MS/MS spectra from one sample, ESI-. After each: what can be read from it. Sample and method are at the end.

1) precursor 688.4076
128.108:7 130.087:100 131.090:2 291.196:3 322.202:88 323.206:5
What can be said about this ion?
Low-mass fragments fit 130.087 C6H12NO2-, 128.108 C7H14NO-. Collision energy 27.5.

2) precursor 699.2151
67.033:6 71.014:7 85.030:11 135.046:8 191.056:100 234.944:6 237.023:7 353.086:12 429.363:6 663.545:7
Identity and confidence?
Low-mass fragments fit 85.030 C4H5O2-, 71.014 C3H3O2-. Collision energy 27.5.

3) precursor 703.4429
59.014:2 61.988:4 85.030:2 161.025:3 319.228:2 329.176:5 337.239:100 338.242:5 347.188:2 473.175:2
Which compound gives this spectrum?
Ion formula probably C40H63O10-. Collision energy 27.5.
Assigned peaks: m/z 337.239 C20H33O4-; m/z 329.176 C20H25O4-

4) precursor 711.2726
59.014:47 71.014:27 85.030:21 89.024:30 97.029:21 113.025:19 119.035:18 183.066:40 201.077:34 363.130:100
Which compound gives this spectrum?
C30H47O19-; most likely C30H48O19 as [M-H]-. No structure assigned. Collision energy 27.5.
Assigned peaks: m/z 363.130 C15H23O10-; m/z 201.077 C9H13O5-; m/z 183.066 C9H11O4-; m/z 119.035 C4H7O4-; m/z 113.025 C5H5O3-; m/z 97.029 C5H5O2-; m/z 89.024 C3H5O3-; m/z 85.030 C4H5O2-; m/z 71.014 C3H3O2-; m/z 59.014 C2H3O2-

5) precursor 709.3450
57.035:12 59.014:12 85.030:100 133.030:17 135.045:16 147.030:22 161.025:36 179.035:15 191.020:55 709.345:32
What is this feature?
Ion formula probably C36H53O14-. Collision energy 27.5.
Assigned peaks: m/z 709.345 C36H53O14- (precursor); m/z 191.020 C6H7O7-; m/z 179.035 C9H7O4-; m/z 161.025 C9H5O3-; m/z 147.030 C5H7O5-; m/z 135.045 C8H7O2-; m/z 133.030 C8H5O2-; m/z 85.030 C4H5O2-; m/z 59.014 C2H3O2-; m/z 57.035 C3H5O-

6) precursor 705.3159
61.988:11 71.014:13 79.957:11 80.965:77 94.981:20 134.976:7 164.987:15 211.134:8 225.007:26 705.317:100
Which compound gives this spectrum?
Formula candidates: C38H49N4O5S2- (100% of fragment height); C33H53O14S- (95% of fragment height). Low-mass fragments fit 71.014 C3H3O2-. Collision energy 27.5.

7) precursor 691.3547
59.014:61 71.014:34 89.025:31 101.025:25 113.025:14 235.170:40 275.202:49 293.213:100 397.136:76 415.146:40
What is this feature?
Ion formula probably C33H55O15-. Collision energy 27.5.
Assigned peaks: m/z 415.146 C15H27O13-; m/z 397.136 C15H25O12-; m/z 293.213 C18H29O3-; m/z 275.202 C18H27O2-; m/z 235.170 C15H23O2-; m/z 113.025 C5H5O3-; m/z 101.025 C4H5O3-; m/z 89.025 C3H5O3-; m/z 71.014 C3H3O2-; m/z 59.014 C2H3O2-

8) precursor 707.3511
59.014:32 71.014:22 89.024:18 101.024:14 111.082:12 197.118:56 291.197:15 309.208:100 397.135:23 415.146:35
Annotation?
Ion formula probably C33H55O16-. Collision energy 27.5.
Assigned peaks: m/z 415.146 C15H27O13-; m/z 397.135 C15H25O12-; m/z 309.208 C18H29O4-; m/z 291.197 C18H27O3-; m/z 197.118 C11H17O3-; m/z 111.082 C7H11O-; m/z 101.024 C4H5O3-; m/z 89.024 C3H5O3-; m/z 71.014 C3H3O2-; m/z 59.014 C2H3O2-

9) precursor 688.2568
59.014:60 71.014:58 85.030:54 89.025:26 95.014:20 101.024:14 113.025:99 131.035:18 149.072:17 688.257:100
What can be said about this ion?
Formula candidates: C29H42N3O16- (97% of fragment height). Low-mass fragments fit 131.035 C5H7O4-, 113.025 C5H5O3-, 101.024 C4H5O3-, 95.014 C5H3O2-, 89.025 C3H5O3-, 85.030 C4H5O2-, 71.014 C3H3O2-, 59.014 C2H3O2-. Commonly read as 113.025 (hexuronic acid or hexose fragment), 89.025 (lactate), though other structures fit. Collision energy 27.5.

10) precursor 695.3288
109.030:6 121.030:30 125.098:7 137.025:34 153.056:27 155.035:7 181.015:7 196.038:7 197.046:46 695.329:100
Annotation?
C35H51O14-; most likely C35H52O14 as [M-H]-. No structure assigned. Collision energy 27.5.
Assigned peaks: m/z 695.329 C35H51O14- (precursor); m/z 197.046 C9H9O5-; m/z 196.038 C9H8O5-•; m/z 181.015 C8H5O5-; m/z 155.035 C7H7O4-; m/z 153.056 C8H9O3-; m/z 137.025 C7H5O3-; m/z 125.098 C8H13O-; m/z 121.030 C7H5O2-; m/z 109.030 C6H5O2-

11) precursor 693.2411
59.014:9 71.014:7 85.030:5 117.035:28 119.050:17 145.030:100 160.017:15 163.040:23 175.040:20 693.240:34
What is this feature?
C33H41O16-; most likely C33H42O16 as [M-H]-. No structure assigned. Collision energy 27.5.
Assigned peaks: m/z 693.240 C33H41O16- (precursor); m/z 175.040 C10H7O3-; m/z 163.040 C9H7O3-; m/z 145.030 C9H5O2-; m/z 119.050 C8H7O-; m/z 117.035 C8H5O-; m/z 85.030 C4H5O2-; m/z 71.014 C3H3O2-; m/z 59.014 C2H3O2-

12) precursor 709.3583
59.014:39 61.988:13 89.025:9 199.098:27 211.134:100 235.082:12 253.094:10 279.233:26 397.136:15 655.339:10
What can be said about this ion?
Low-mass fragments fit 89.025 C3H5O3-, 59.014 C2H3O2-. Collision energy 27.5.

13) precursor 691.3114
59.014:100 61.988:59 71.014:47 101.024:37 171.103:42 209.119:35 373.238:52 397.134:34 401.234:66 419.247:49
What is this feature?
Low-mass fragments fit 171.103 C9H15O3-, 101.024 C4H5O3-, 71.014 C3H3O2-, 59.014 C2H3O2-. Collision energy 27.5.

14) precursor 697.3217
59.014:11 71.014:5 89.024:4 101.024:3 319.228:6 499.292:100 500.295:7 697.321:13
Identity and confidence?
Formula candidates: C38H49O12- (93% of fragment height). Low-mass fragments fit 59.014 C2H3O2-. Collision energy 27.5.

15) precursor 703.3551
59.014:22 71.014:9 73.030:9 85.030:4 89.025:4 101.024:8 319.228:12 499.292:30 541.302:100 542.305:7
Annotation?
C34H55O15-; most likely C34H56O15 as [M-H]-. No structure assigned. Collision energy 27.5.
Assigned peaks: m/z 541.302 C28H45O10-; m/z 499.292 C26H43O9-; m/z 319.228 C20H31O3-; m/z 101.024 C4H5O3-; m/z 85.030 C4H5O2-; m/z 73.030 C3H5O2-; m/z 71.014 C3H3O2-; m/z 59.014 C2H3O2-

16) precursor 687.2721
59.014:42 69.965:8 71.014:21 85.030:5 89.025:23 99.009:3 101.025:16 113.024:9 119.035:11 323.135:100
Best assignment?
Ion formula probably C28H47O19-. Collision energy 27.5.
Assigned peaks: m/z 323.135 C13H23O9-; m/z 119.035 C4H7O4-; m/z 113.024 C5H5O3-; m/z 101.025 C4H5O3-; m/z 89.025 C3H5O3-; m/z 85.030 C4H5O2-; m/z 71.014 C3H3O2-; m/z 59.014 C2H3O2-
Candidates for C27H46O17 [M+HCOO]-, with the chance of each: OCC1OC(OC2CC(C3OC4CC(O)CC(O)C4CC3OC3OC(CO)C(O)C(O)C3O)CC(O)C2O)C(O)C(O)C1O (6%); OCC1OC(OC2CC(O)C3CC(OC4OC(CO)C(O)C(O)C4O)C(C4CC(O)C(O)C(O)C4)OC3C2)C(O)C(O)C1O (5%); OCC1OC(OC2CC3CC(OC4OC(CO)C(O)C(O)C4O)C(C4CC(O)C(O)C(O)C4)OC3CC2O)C(O)C(O)C1O (4%); not listed (85%)

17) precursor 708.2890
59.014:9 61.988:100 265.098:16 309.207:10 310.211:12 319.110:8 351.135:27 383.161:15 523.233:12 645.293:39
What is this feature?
Low-mass fragments fit 59.014 C2H3O2-. Collision energy 27.5.

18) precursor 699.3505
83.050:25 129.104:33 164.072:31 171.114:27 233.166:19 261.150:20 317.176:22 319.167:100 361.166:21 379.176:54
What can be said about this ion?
Formula candidates: C37H51N2O11- (100% of fragment height). Low-mass fragments fit 171.114 C8H15N2O2-, 129.104 C6H13N2O-, 83.050 C5H7O-. Collision energy 27.5.

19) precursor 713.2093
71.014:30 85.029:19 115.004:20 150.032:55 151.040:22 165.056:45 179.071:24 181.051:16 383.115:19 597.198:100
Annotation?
Ion formula probably C35H37O16-. Collision energy 27.5.
Assigned peaks: m/z 597.198 C31H33O12-; m/z 383.115 C21H19O7-; m/z 181.051 C9H9O4-; m/z 179.071 C10H11O3-; m/z 165.056 C9H9O3-; m/z 151.040 C8H7O3-; m/z 150.032 C8H6O3-•; m/z 115.004 C4H3O4-; m/z 85.029 C4H5O2-; m/z 71.014 C3H3O2-

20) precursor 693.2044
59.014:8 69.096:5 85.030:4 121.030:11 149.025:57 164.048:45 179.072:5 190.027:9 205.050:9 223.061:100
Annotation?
[M-H]- of C32H38O17; probably COc1cc(C=CC(=O)OC2C(O)C(CO)OC2(CO)OC2OC(COC(=O)C=Cc3ccc(O)cc3)C(O)C(O)C2O)cc(OC)c1O or a near isomer. Collision energy 27.5.
Assigned peaks: m/z 223.061 C11H11O5-; m/z 205.050 C11H9O4-; m/z 179.072 C10H11O3-; m/z 164.048 C9H8O3-•; m/z 149.025 C8H5O3-; m/z 121.030 C7H5O2-; m/z 59.014 C2H3O2-

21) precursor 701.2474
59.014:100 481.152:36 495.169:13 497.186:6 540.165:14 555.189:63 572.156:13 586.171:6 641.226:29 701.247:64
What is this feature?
Formula candidates: C33H38FN4O12- (97% of fragment height). If right, neutral C33H39FN4O12, [M-H]-. Under C33H38FN4O12-: fragment formulas: 641.226 C31H34FN4O10-, 572.156 C31H26NO10-, 497.186 C25H26FN4O6-, 59.014 C2H3O2-. Mass differences fit C2H4O2 to 641.226, C6H10O4 to 555.189. Collision energy 27.5.

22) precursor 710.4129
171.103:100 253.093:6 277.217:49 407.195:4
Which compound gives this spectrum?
Formula candidates: C37H60NO12- (88% of fragment height). Under C37H60NO12-: assigned ions: 277.217 C18H29O2-, 253.093 C9H17O8-, 171.103 C9H15O3-. Collision energy 27.5.

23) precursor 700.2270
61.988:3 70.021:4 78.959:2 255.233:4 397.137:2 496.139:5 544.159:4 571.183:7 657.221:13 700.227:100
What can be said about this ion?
Mass differences fit HNCO to 657.221. Collision energy 27.5.

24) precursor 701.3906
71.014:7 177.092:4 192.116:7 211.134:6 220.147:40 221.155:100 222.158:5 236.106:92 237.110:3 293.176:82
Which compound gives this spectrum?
Formula candidates: C39H57O11- (79% of fragment height). If right, neutral C39H58O11, [M-H]-. Under C39H57O11-: peaks explained: 293.176 C17H25O4-, 221.155 C14H21O2-, 211.134 C12H19O3-, 71.014 C3H3O2-. Collision energy 27.5.

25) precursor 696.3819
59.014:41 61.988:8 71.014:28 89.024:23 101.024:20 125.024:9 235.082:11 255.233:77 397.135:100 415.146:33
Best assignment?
Low-mass fragments fit 125.024 C6H5O3-, 101.024 C4H5O3-, 89.024 C3H5O3-, 71.014 C3H3O2-, 59.014 C2H3O2-. Commonly read as 89.024 (lactate), though other structures fit. Collision energy 27.5.

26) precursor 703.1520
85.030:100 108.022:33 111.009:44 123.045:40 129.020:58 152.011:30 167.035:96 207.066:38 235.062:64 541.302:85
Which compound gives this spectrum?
Ion formula probably C32H31O18-. Collision energy 27.5.
Assigned peaks: m/z 235.062 C12H11O5-; m/z 207.066 C11H11O4-; m/z 167.035 C8H7O4-; m/z 152.011 C7H4O4-•; m/z 129.020 C5H5O4-; m/z 123.045 C7H7O2-; m/z 111.009 C5H3O3-; m/z 108.022 C6H4O2-•; m/z 85.030 C4H5O2-

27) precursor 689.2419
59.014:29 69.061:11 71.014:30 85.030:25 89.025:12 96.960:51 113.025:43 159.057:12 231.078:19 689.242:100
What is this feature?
Low-mass fragments fit 113.025 C5H5O3-, 89.025 C3H5O3-, 85.030 C4H5O2-, 71.014 C3H3O2-, 59.014 C2H3O2-. Commonly read as 113.025 (hexuronic acid or hexose fragment), 89.025 (lactate), though other structures fit. Collision energy 27.5.

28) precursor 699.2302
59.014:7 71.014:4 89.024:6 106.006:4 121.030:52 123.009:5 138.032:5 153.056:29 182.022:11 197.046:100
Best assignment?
Ion formula probably C35H39O15-. Collision energy 27.5.
Assigned peaks: m/z 197.046 C9H9O5-; m/z 182.022 C8H6O5-•; m/z 153.056 C8H9O3-; m/z 121.030 C7H5O2-; m/z 89.024 C3H5O3-; m/z 71.014 C3H3O2-; m/z 59.014 C2H3O2-

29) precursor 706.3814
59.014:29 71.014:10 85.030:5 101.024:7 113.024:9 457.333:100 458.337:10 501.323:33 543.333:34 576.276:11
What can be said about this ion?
Ion formula probably C37H56NO12-. Collision energy 27.5.
Assigned peaks: m/z 543.333 C32H47O7-; m/z 501.323 C30H45O6-; m/z 457.333 C29H45O4-; m/z 113.024 C5H5O3-; m/z 101.024 C4H5O3-; m/z 85.030 C4H5O2-; m/z 71.014 C3H3O2-; m/z 59.014 C2H3O2-

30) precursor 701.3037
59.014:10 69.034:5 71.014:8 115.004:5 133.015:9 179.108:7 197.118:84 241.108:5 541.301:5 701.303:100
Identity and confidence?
Formula candidates: C33H49O16- (90% of fragment height); C34H45N4O12- (90% of fragment height). If right, neutral C33H50O16, [M-H]-. Under C33H49O16-: assigned ions: 541.301 C28H45O10-, 241.108 C12H17O5-, 197.118 C11H17O3-, 179.108 C11H15O2-, 133.015 C4H5O5-, 115.004 C4H3O4-, 71.014 C3H3O2-, 69.034 C4H5O-, 59.014 C2H3O2-. Collision energy 27.5.

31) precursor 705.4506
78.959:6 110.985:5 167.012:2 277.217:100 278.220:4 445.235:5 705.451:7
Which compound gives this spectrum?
[M-H]- of C40H67O8P; probably CCC=CCC=CCC=CCCCCCCCC(=O)OCC(COP(=O)(O)OC)OC(=O)CCCCCCCC=CCC=CCC=CCC or a near isomer. Class: Glycerophospholipids. Collision energy 27.5.
Assigned peaks: m/z 705.451 C40H66O8P- (precursor); m/z 445.235 C22H38O7P-; m/z 277.217 C18H29O2-; m/z 110.985 CH4O4P-; m/z 78.959 O3P-
Candidates for C40H67O8P [M-H]-, with the chance of each: CCC=CCC=CCC=CCCCCCCCC(=O)OCC(COP(=O)(O)OC)OC(=O)CCCCCCCC=CCC=CCC=CCC (73%); CCC=CCC=CCC=CCC=CCCCCCCC(=O)OC(COC(=O)CCCCCCCC=CCC=CCCC)COP(=O)(O)OC (4%); not listed (23%)

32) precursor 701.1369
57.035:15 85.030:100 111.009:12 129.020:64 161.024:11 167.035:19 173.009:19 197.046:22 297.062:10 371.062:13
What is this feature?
Formula candidates: C32H29O18- (97% of fragment height). If right, neutral C32H30O18, [M-H]-. Under C32H29O18-: assigned ions: 371.062 C15H15O11-, 297.062 C13H13O8-, 197.046 C9H9O5-, 173.009 C6H5O6-, 167.035 C8H7O4-, 161.024 C9H5O3-, 129.020 C5H5O4-, 111.009 C5H3O3-, 85.030 C4H5O2-, 57.035 C3H5O-. Collision energy 27.5.

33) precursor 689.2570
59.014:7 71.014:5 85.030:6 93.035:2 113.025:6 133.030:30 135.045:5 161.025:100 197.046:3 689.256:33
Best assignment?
Formula candidates: C33H41N2O14- (100% of fragment height). Low-mass fragments fit 113.025 C5H5O3-, 85.030 C4H5O2-, 59.014 C2H3O2-. Collision energy 27.5.

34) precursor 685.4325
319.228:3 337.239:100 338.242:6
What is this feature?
Ion formula probably C40H61O9-. Collision energy 27.5.
Assigned peaks: m/z 337.239 C20H33O4-

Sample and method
Species named by the depositors: Leonurus japonicus
Instrument: Q Exactive
Title: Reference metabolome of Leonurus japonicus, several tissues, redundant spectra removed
